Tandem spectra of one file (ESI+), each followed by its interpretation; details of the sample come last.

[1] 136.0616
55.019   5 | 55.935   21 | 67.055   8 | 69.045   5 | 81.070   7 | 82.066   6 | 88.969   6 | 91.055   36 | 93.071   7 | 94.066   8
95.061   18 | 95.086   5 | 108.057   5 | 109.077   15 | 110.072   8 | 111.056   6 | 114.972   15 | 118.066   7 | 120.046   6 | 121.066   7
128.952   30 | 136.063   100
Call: Tentative composition C5H6N5+. This spectrum alone may not be enough to confirm it. tR 2.7 min.

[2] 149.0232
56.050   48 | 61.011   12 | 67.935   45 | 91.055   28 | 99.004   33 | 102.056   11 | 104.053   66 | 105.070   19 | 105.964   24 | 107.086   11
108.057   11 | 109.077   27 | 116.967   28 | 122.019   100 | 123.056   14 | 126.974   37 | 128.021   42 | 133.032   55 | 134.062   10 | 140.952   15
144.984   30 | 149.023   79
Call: Tentative composition C8H5O3+. A better scan would help confirm this. Much of the strong signal is not assigned to this ion. tR 2.7 min.

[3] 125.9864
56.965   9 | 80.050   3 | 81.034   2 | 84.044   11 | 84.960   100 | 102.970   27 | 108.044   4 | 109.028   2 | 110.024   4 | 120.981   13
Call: Likely calcium adduct ion: CaC3H4NO2+. Confidence 0.65. tR 2.7 min.

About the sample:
Mass spectrometer: Q-Exactive
Study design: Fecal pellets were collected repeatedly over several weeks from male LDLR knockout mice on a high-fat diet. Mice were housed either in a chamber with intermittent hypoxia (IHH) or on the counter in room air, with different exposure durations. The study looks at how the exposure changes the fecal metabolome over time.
Sample metadata: run type: blank
Data set: Mouse Fecal Metabolites
Repository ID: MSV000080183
